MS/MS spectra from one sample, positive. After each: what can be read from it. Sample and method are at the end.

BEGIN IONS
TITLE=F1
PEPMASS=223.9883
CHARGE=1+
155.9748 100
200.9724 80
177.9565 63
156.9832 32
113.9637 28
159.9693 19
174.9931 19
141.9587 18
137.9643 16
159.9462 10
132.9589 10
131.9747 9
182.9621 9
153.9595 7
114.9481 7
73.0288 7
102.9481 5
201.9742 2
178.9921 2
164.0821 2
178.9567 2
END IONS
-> Reads as inorganic or metal-containing ion. (p = 0.80). RT = 5.7 min

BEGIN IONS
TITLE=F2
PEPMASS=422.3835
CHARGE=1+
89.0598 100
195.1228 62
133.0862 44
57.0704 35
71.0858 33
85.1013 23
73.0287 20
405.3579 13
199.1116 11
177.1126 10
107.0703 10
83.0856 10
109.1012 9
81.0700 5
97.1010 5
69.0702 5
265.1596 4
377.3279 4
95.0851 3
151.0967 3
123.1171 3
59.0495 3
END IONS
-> Tentatively 2-[2-[2-(2-pentadecoxyethoxy)ethoxy]ethoxy]ethanol, CCCCCCCCCCCCCCCOCCOCCOCCOCCO or a related isomer (C23H48O5, [M+NH4]+). (p = 0.69). RT = 5.7 min.
Candidates for C23H48O5 [M+NH4]+, with the chance of each: 0.69 2-[2-[2-(2-pentadecoxyethoxy)ethoxy]ethoxy]ethanol, CCCCCCCCCCCCCCCOCCOCCOCCOCCO; 0.31 not listed
Fragment ions: m/z 405.3579 C23H49O5+ (NH3 lost); m/z 195.1228 C8H19O5+; m/z 109.1012 C8H13+; m/z 107.0703 C4H11O3+; m/z 97.1010 C7H13+; m/z 85.1013 C6H13+; m/z 83.0856 C6H11+; m/z 81.0700 C6H9+; m/z 73.0287 C3H5O2+; m/z 71.0858 C5H11+; m/z 69.0702 C5H9+; m/z 57.0704 C4H9+

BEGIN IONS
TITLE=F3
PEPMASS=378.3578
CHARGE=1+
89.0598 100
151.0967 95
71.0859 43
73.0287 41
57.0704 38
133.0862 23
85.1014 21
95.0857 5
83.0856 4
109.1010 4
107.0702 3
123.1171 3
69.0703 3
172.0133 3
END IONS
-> Likely 2-[2-(2-pentadecoxyethoxy)ethoxy]ethanol, CCCCCCCCCCCCCCCOCCOCCOCCO or a close isomer (C21H44O4, [M+NH4]+). Class: Organooxygen compounds. (p = 0.70). RT = 5.7 min.
Candidates for C21H44O4 [M+NH4]+, with the chance of each: 0.70 2-[2-(2-pentadecoxyethoxy)ethoxy]ethanol, CCCCCCCCCCCCCCCOCCOCCOCCO; 0.30 not listed
Fragment ions: m/z 151.0967 C6H15O4+; m/z 95.0857 C7H11+; m/z 85.1014 C6H13+; m/z 73.0287 C3H5O2+; m/z 71.0859 C5H11+; m/z 57.0704 C4H9+

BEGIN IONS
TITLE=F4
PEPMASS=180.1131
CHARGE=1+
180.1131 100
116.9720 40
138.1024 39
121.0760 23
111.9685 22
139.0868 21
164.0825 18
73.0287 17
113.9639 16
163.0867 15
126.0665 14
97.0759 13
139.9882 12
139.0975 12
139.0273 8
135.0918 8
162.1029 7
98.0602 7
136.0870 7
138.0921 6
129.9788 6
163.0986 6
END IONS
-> Best ion formula, uncertain: C9H14N3O+. A better scan would help confirm this. (p = 0.73). RT = 5.7 min.
Fragment ions: m/z 180.1131 precursor; m/z 164.0825 C8H10N3O+ (CH4 lost); m/z 163.0867 C9H11N2O+ (NH3 lost); m/z 162.1029 C9H12N3+ (H2O lost); m/z 139.0868 C7H11N2O+ (C2H3N lost); m/z 138.1024 C7H12N3+ (C2H2O lost); m/z 138.0921 C8H12NO+ (CH2N2 lost); m/z 136.0870 C7H10N3+ (C2H4O lost); m/z 135.0918 C8H11N2+ (CH3NO lost); m/z 126.0665 C5H8N3O+ (C4H6 lost); m/z 121.0760 C7H9N2+ (C2H5NO lost); m/z 98.0602 C5H8NO+ (C4H6N2 lost); m/z 97.0759 C5H9N2+ (C4H5NO lost)

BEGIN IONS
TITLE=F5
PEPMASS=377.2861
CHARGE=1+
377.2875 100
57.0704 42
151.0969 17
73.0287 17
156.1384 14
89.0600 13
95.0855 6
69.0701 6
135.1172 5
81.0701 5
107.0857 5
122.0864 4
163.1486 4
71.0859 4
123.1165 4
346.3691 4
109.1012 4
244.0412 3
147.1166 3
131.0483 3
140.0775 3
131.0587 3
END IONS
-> Low-mass fragments fit 163.1486 C12H19+, 156.1384 C9H18NO+, 147.1166 C11H15+, 135.1172 C10H15+, 123.1165 C9H15+, 109.1012 C8H13+, 107.0857 C8H11+, 95.0855 C7H11+, 89.0600 C4H9O2+, 81.0701 C6H9+, 73.0287 C3H5O2+, 71.0859 C5H11+, 69.0701 C5H9+, 57.0704 C4H9+. Commonly read as 89.0600 (polyethylene glycol unit), though other structures fit. No confident formula. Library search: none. RT = 5.7 min

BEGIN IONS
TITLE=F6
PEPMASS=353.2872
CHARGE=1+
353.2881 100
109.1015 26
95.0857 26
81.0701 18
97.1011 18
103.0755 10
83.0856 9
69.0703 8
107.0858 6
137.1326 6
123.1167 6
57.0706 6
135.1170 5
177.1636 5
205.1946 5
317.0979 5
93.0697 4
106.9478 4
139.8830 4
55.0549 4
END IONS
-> Tentative formulas, best first: C22H41OS+, score 0.62. If C22H41OS+: fragment formulas: 205.1946 C15H25+, 177.1636 C13H21+, 137.1326 C10H17+, 135.1170 C10H15+, 123.1167 C9H15+, 109.1015 C8H13+, 107.0858 C8H11+, 97.1011 C7H13+, 95.0857 C7H11+, 93.0697 C7H9+, 83.0856 C6H11+, 81.0701 C6H9+, 69.0703 C5H9+, 57.0706 C4H9+, 55.0549 C4H7+. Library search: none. RT = 5.7 min

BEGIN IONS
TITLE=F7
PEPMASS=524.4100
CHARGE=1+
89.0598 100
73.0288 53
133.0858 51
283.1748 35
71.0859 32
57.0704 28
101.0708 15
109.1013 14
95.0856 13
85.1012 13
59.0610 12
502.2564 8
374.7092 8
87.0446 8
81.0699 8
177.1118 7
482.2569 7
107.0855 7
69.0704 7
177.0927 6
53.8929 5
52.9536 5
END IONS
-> Low-mass fragments fit 109.1013 C8H13+, 107.0855 C8H11+, 101.0708 C4H9N2O+, 95.0856 C7H11+, 89.0598 C4H9O2+, 87.0446 C4H7O2+, 85.1012 C6H13+, 81.0699 C6H9+, 73.0288 C3H5O2+, 71.0859 C5H11+, 69.0704 C5H9+, 59.0610 C2H7N2+, 57.0704 C4H9+. Commonly read as 89.0598 (polyethylene glycol unit), though other structures fit. No confident formula. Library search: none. RT = 5.7 min

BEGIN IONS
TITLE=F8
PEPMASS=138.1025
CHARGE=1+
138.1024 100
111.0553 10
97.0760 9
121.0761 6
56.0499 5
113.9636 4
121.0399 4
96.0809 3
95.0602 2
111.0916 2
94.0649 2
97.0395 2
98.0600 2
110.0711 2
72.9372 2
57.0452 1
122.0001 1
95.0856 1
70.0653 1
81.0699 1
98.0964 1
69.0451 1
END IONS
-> The ion is C7H12N3+. (p = 1.00). RT = 5.7 min.
Fragment ions: m/z 138.1024 precursor; m/z 121.0761 C7H9N2+ (NH3 lost); m/z 111.0916 C6H11N2+ (HCN lost); m/z 110.0711 C5H8N3+ (C2H4 lost); m/z 98.0964 C6H12N+ (CN2 lost); m/z 97.0760 C5H9N2+ (C2H3N lost); m/z 96.0809 C6H10N+ (CH2N2 lost); m/z 95.0602 C5H7N2+ (C2H5N lost); m/z 94.0649 C6H8N+ (CH4N2 lost); m/z 81.0699 C6H9+ (CH3N3 lost); m/z 70.0653 C4H8N+ (C3H4N2 lost); m/z 69.0451 C3H5N2+ (C4H7N lost); m/z 57.0452 C2H5N2+ (C5H7N lost); m/z 56.0499 C3H6N+ (C4H6N2 lost)

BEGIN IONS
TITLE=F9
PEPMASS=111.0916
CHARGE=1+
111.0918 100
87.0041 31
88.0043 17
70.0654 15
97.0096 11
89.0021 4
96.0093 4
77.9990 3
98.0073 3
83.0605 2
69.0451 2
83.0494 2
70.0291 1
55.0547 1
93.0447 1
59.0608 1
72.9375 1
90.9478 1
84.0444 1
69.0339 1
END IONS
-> The ion is C6H11N2+. A better scan would help confirm this. RT = 5.8 min

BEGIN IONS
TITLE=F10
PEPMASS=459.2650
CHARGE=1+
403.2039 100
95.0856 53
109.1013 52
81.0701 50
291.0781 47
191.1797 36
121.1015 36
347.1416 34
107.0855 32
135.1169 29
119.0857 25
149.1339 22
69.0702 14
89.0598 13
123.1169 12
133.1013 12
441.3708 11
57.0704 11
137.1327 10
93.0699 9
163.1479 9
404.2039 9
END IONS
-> Losses from the precursor: C4H8 to 403.2039. Low-mass fragments fit 163.1479 C12H19+, 137.1327 C10H17+, 135.1169 C10H15+, 133.1013 C10H13+, 123.1169 C9H15+, 121.1015 C9H13+, 119.0857 C9H11+, 109.1013 C8H13+, 107.0855 C8H11+, 95.0856 C7H11+, 93.0699 C7H9+, 89.0598 C4H9O2+, 81.0701 C6H9+, 69.0702 C5H9+, 57.0704 C4H9+. Tentative formulas, best first: C27H40O4P+, score 0.15. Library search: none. RT = 5.8 min

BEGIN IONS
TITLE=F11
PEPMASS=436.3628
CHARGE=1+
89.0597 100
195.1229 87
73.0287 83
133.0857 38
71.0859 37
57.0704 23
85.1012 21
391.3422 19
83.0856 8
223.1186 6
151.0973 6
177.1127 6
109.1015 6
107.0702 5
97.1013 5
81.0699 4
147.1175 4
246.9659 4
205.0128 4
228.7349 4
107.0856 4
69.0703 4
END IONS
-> Likely formula C23H46O6 ([M+NH4]+, ion C23H50NO6+). (p = 0.90). RT = 5.8 min.
Candidates for C23H46O6 [M+NH4]+, with the chance of each: 0.21 CCCCCCCCCCCCCCOCCOCCOCCOCCOC=O (in silico); 0.79 not listed
Fragment ions: m/z 391.3422 C22H47O5+ (CH3NO lost); m/z 223.1186 C9H19O6+; m/z 195.1229 C8H19O5+; m/z 151.0973 C6H15O4+; m/z 147.1175 C11H15+; m/z 109.1015 C8H13+; m/z 107.0702 C4H11O3+; m/z 97.1013 C7H13+; m/z 85.1012 C6H13+; m/z 83.0856 C6H11+; m/z 81.0699 C6H9+; m/z 73.0287 C3H5O2+; m/z 71.0859 C5H11+; m/z 57.0704 C4H9+

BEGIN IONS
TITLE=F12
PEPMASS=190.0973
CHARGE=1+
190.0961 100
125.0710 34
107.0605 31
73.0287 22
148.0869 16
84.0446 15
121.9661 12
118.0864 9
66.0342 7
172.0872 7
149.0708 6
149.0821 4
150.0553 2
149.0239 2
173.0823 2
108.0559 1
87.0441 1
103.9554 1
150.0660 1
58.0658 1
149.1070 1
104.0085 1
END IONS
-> Losses from the precursor: H2O to 172.0872, C2H2O to 148.0869. Low-mass fragments fit 148.0869 C8H10N3+, 107.0605 C6H7N2+, 84.0446 C4H6NO+, 66.0342 C4H4N+. Commonly read as 84.0446 (glutamate or glutamine fragment), though other structures fit. No confident formula. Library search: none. RT = 5.8 min

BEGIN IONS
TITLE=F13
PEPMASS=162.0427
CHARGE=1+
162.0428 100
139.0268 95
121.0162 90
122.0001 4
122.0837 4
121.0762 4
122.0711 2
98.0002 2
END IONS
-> Likely calcium adduct ion: CaC2H10N4O2+. (p = 0.67). RT = 5.8 min

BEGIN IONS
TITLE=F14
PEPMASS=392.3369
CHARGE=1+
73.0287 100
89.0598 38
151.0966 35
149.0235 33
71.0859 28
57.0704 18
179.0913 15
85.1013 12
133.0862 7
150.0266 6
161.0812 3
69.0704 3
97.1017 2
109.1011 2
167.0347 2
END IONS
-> Likely formula C21H42O5 ([M+NH4]+, ion C21H46NO5+). (p = 0.78). RT = 5.8 min.
Candidates for C21H42O5 [M+NH4]+, with the chance of each: 0.19 CCCCCCCCCCCCCCOCCOCCOCCOC=O (in silico); 0.81 not listed
Fragment ions: m/z 179.0913 C7H15O5+; m/z 151.0966 C6H15O4+; m/z 85.1013 C6H13+; m/z 73.0287 C3H5O2+; m/z 71.0859 C5H11+; m/z 57.0704 C4H9+

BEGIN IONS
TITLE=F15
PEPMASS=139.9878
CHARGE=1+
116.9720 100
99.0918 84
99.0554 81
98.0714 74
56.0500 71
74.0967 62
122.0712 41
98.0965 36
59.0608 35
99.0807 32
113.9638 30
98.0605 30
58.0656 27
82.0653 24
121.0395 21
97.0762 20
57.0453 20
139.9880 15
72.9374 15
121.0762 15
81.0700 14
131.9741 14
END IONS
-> No confident formula. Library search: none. RT = 5.8 min

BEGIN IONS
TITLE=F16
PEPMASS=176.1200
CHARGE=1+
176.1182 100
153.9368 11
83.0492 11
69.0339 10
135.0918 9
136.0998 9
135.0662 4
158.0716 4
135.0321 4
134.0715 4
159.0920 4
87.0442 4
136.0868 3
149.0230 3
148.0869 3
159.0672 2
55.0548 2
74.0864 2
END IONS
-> Low-mass fragments fit 159.0920 C10H11N2+, 148.0869 C8H10N3+, 136.0868 C7H10N3+, 135.0918 C8H11N2+, 134.0715 C7H8N3+, 55.0548 C4H7+. Commonly read as 159.0920 (tryptophan immonium), though other structures fit. No confident formula. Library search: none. RT = 5.8 min

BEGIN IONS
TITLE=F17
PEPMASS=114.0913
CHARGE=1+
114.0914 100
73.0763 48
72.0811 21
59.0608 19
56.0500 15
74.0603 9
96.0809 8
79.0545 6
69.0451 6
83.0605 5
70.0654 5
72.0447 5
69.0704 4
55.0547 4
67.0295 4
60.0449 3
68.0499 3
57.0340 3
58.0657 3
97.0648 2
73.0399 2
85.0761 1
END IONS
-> Likely formula C6H11NO ([M+H]+, ion C6H12NO+). RT = 5.8 min

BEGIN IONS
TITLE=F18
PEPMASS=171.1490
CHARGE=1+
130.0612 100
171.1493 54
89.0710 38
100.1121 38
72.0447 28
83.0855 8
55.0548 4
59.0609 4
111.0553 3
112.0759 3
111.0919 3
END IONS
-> Likely formula C9H18N2O ([M+H]+, ion C9H19N2O+). (p = 0.91). RT = 5.8 min.
Candidates for C9H18N2O [M+H]+, with the chance of each: 0.21 3-amino-N-cyclohexylpropanamide, NCCC(=O)NC1CCCCC1; 0.05 3-amino-N-(1-methylcyclopentyl)propanamide, CC1(NC(=O)CCN)CCCC1; 0.03 2-amino-N-cyclohexylpropanamide, CC(N)C(=O)NC1CCCCC1; 0.03 3-Cyclohexyl-1,1-dimethylurea, CN(C)C(=O)NC1CCCCC1; 0.68 not listed
Fragment ions: m/z 171.1493 precursor; m/z 100.1121 C6H14N+ (C3H5NO lost); m/z 89.0710 C3H9N2O+ (C6H10 lost); m/z 83.0855 C6H11+ (C3H8N2O lost); m/z 72.0447 C3H6NO+ (C6H13N lost)

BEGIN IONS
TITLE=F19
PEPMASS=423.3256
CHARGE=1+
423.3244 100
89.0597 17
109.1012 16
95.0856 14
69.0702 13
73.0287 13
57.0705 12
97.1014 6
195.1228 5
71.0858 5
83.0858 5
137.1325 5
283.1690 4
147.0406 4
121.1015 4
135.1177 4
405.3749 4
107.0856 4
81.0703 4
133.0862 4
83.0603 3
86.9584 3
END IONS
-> Best ion formula, uncertain: C29H43O2+. (p = 0.67). RT = 5.8 min.
Candidates for C29H42O2 [M+H]+, with the chance of each: 0.16 CCCCCCCCCC(C)CCCC(C)=CCC1=C(C)C(=O)c2ccccc2C1=O; 0.04 CC(=CCC1=C(C)C(=O)c2ccccc2C1=O)CCCCCCCCCCCC(C)C; 0.80 not listed
Fragment ions: m/z 423.3244 precursor; m/z 283.1690 C19H23O2+; m/z 137.1325 C10H17+; m/z 135.1177 C10H15+; m/z 121.1015 C9H13+; m/z 109.1012 C8H13+; m/z 107.0856 C8H11+; m/z 97.1014 C7H13+; m/z 95.0856 C7H11+; m/z 83.0858 C6H11+; m/z 81.0703 C6H9+; m/z 73.0287 C3H5O2+; m/z 71.0858 C5H11+; m/z 69.0702 C5H9+; m/z 57.0705 C4H9+

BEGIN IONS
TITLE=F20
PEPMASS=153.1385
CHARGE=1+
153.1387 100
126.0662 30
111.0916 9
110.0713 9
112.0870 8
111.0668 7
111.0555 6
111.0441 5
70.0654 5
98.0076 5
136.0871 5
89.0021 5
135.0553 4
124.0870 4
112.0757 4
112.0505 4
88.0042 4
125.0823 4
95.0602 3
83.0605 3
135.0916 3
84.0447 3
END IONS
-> Best ion formula, uncertain: C9H17N2+. A better scan would help confirm this. RT = 5.9 min

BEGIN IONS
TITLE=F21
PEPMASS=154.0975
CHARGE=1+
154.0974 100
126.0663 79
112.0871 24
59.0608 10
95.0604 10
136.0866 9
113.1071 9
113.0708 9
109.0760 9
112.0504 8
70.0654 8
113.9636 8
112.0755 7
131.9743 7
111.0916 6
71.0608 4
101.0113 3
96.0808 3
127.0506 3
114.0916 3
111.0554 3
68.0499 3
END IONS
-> Likely formula C7H11N3O ([M+H]+, ion C7H12N3O+). (p = 0.86). RT = 5.9 min.
Candidates for C7H11N3O [M+H]+, with the chance of each: 0.23 N-Acetylhistamine, CC(=O)NCCc1c[nH]cn1; 0.77 not listed
Fragment ions: m/z 154.0974 precursor; m/z 136.0866 C7H10N3+ (H2O lost); m/z 126.0663 C5H8N3O+ (C2H4 lost); m/z 114.0916 C6H12NO+ (CN2 lost); m/z 113.0708 C5H9N2O+ (C2H3N lost); m/z 112.0871 C5H10N3+ (C2H2O lost); m/z 112.0755 C6H10NO+ (CH2N2 lost); m/z 112.0504 C4H6N3O+ (C3H6 lost); m/z 111.0916 C6H11N2+ (HNCO lost); m/z 111.0554 C5H7N2O+ (C2H5N lost); m/z 109.0760 C6H9N2+ (CH3NO lost); m/z 96.0808 C6H10N+ (CH2N2O lost); m/z 95.0604 C5H7N2+ (C2H5NO lost); m/z 71.0608 C3H7N2+ (C4H5NO lost); m/z 70.0654 C4H8N+ (C3H4N2O lost); m/z 59.0608 C2H7N2+ (C5H5NO lost)

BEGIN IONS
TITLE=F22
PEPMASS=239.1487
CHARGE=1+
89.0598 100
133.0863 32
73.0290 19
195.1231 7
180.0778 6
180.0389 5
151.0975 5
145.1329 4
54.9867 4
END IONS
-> [M+H]+ of C10H22O6, probably pentaethylene glycol, OCCOCCOCCOCCOCCO. Class: Organooxygen compounds. (p = 0.86). RT = 5.9 min.
Candidates for C10H22O6 [M+H]+, with the chance of each: 0.86 pentaethylene glycol, OCCOCCOCCOCCOCCO; 0.14 not listed
Fragment ions: m/z 195.1231 C8H19O5+ (C2H4O lost); m/z 151.0975 C6H15O4+ (*OCCOCCOCCO); m/z 133.0863 C6H13O3+ (*CCOCCOCCO); m/z 89.0598 C4H9O2+ (*CCOCCO); m/z 73.0290 C3H5O2+

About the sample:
Source given for the study: environmental samples
Instrument: Q Exactive
Preparation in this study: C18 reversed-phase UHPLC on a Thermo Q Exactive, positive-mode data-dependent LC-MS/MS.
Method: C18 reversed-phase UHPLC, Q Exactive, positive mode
Project: EMP 500 Metabolomics
Repository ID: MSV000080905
